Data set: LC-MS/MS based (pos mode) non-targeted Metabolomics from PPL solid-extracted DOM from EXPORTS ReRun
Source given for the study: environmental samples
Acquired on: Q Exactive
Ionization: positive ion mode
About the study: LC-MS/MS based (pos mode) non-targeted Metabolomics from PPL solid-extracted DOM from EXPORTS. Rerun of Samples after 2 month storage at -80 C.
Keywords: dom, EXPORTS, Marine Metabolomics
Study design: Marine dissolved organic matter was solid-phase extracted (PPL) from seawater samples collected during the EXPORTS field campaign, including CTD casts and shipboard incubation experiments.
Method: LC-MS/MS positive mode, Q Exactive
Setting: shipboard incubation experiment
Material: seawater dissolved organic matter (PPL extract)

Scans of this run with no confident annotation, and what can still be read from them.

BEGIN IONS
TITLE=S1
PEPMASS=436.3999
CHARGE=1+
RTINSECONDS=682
57.0706 11 C4H9+
72.8770 6
74.0971 100
217.8845 42
248.2472 6
END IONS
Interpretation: The ion is C24H54NO5+. Likely class: Organooxygen compounds. This scan alone may not settle the call. (p = 0.97)

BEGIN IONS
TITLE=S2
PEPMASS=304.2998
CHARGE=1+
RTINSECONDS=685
57.0706 5 C4H9+
58.0658 4 C3H8N+
62.9822 2
71.0860 3 C5H11+
80.0500 35 C5H6N+
80.9485 7
82.9453 2
90.9770 1
91.0547 12 C7H7+
129.9875 3
170.8586 1
212.2368 6
304.2998 100 C21H38N+ precursor
END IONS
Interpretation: [M]+ of C21H38N; probably Benzododecinium, CCCCCCCCCCCC[N+](C)(C)Cc1ccccc1 or a near isomer. (p = 0.71).
Ranked candidates for C21H38N [M]+: Benzododecinium, CCCCCCCCCCCC[N+](C)(C)Cc1ccccc1 71% | Cetylpyridinium, CCCCCCCCCCCCCCCC[n+]1ccccc1 6% | not listed 23%

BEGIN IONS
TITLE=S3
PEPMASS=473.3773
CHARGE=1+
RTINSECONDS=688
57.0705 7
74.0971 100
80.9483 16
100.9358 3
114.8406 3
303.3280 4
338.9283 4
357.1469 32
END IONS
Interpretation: Small ions: 74.0971 C4H12N+, 57.0705 C4H9+. No confident formula. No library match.

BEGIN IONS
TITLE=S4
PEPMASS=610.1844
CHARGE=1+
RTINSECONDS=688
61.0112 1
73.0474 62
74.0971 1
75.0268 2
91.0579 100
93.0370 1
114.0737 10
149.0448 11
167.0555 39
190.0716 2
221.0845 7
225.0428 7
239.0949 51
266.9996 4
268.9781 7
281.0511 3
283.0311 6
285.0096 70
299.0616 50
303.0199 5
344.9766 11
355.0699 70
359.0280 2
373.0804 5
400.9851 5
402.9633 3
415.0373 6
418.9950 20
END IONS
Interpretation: Likely siloxane background ion. (p = 0.95)

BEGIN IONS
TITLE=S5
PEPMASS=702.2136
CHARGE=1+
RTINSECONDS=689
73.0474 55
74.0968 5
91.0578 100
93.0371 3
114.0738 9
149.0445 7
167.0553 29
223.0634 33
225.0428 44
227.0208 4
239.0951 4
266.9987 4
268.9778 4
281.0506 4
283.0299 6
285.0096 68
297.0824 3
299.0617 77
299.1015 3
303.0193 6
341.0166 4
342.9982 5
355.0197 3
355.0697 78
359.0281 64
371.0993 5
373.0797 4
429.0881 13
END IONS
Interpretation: Likely siloxane background ion. (p = 0.95)

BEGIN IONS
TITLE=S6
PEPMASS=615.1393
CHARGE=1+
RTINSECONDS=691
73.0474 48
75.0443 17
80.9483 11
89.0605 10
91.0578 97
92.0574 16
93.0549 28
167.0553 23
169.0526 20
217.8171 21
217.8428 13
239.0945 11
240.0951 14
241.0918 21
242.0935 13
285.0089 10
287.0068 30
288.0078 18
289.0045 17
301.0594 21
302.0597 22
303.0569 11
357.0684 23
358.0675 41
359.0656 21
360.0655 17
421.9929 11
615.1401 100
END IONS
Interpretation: Small ions: 93.0549 C3H9O3+, 89.0605 C4H9O2+, 75.0443 C3H7O2+. No confident formula. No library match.

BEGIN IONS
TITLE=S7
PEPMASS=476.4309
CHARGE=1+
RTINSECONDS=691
57.0705 15 C4H9+
74.0971 100
82.9453 6
201.1937 5
218.0325 34
358.1497 7
END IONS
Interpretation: Tentative composition C27H58NO5+. This scan alone may not settle the call. (p = 0.70)

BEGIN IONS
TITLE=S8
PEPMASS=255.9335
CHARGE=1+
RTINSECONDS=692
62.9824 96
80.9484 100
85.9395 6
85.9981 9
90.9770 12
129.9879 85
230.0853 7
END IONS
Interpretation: Likely inorganic or metal-containing ion. (p = 0.80)

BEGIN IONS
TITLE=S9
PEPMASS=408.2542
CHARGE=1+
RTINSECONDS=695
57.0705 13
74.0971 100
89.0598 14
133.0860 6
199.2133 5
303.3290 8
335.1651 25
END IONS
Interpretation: Tentative formulas, best first: C26H34NO3+ (83% of fragment height). The first would be C26H33NO3 as [M+H]+. If C26H34NO3+: peaks explained: 335.1651 C22H23O3+, 74.0971 C4H12N+, 57.0705 C4H9+. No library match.

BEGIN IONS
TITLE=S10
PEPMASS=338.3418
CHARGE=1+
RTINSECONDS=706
55.0550 36 C4H7+
57.0706 75 C4H9+
67.0548 19 C5H7+
69.0705 100 C5H9+
71.0862 43 C5H11+
81.0705 45 C6H9+
83.0861 95 C6H11+
85.1018 24 C6H13+
93.0704 20 C7H9+
95.0860 45 C7H11+
97.0652 18 C6H9O+
97.1017 80 C7H13+
100.0763 25 C5H10NO+
107.0858 17 C8H11+
109.1017 27 C8H13+
111.0807 18 C7H11O+
111.1172 28 C8H15+
114.0917 27 C6H12NO+
121.1014 28 C9H13+
123.1175 14 C9H15+
125.0962 17 C8H13O+
128.1071 15 C7H14NO+
135.1170 30 C10H15+
149.1329 21 C11H17+ (C11H27NO lost)
218.0961 16
303.3033 24
321.3153 22 C22H41O+ (NH3 lost)
338.3413 34 C22H44NO+ precursor
END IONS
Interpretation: Likely formula C22H43NO ([M+H]+, ion C22H44NO+). Likely class: Fatty Acyls. (p = 0.93)

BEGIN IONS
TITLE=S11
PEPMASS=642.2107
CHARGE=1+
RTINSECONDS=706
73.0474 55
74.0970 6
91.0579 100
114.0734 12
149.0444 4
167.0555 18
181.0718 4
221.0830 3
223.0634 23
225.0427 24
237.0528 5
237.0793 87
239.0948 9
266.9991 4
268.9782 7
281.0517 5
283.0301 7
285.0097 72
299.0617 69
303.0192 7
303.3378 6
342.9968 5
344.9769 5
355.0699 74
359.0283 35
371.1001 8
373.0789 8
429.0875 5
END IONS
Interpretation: Likely siloxane background ion. (p = 0.95)

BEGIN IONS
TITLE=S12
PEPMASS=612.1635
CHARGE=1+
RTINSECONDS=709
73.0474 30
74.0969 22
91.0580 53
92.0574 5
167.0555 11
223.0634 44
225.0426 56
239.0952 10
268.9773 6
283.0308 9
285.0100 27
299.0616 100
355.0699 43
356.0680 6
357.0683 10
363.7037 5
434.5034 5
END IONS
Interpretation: Likely siloxane background ion. (p = 0.95)

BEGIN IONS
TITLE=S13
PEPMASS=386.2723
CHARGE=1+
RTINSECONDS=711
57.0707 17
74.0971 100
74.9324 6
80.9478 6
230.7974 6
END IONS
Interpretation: Small ions: 74.0971 C4H12N+. Tentative formulas, best first: C21H40NO3S+ (47% of fragment height). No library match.

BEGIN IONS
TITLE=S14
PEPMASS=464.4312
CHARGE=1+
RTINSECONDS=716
57.0705 15 C4H9+
74.0970 100
200.2014 15 C12H26NO+
303.3213 14
357.1464 27
433.7354 7
435.4164 7
END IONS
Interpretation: The ion is C26H58NO5+. Likely class: Organooxygen compounds. This scan alone may not settle the call. (p = 0.97)

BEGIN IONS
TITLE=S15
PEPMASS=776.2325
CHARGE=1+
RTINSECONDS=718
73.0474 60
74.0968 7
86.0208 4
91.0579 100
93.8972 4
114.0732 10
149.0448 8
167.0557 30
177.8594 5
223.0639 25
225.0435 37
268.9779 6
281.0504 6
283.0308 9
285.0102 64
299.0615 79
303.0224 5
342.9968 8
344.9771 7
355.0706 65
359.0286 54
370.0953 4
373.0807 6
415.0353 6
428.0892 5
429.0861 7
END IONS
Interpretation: Likely siloxane background ion. (p = 0.95)

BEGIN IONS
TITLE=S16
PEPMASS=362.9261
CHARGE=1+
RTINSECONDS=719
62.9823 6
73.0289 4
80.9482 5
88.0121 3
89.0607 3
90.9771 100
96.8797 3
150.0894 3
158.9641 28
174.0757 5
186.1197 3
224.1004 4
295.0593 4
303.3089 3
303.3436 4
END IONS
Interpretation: Likely inorganic or metal-containing ion. (p = 0.80)

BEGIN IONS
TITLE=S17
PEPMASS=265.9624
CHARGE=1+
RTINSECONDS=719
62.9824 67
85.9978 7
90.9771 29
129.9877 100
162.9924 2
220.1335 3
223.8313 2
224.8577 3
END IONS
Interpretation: Likely inorganic or metal-containing ion. (p = 0.80)

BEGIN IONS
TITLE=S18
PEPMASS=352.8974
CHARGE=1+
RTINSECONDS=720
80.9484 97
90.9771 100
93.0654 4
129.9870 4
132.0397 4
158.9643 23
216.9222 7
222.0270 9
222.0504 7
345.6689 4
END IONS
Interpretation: Likely inorganic or metal-containing ion. (p = 0.80)

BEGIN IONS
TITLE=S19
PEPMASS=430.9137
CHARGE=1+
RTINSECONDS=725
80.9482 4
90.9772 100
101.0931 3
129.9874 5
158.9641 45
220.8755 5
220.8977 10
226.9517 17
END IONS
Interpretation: Likely salt cluster ion: C6H6O12Na7+. (p = 0.84)
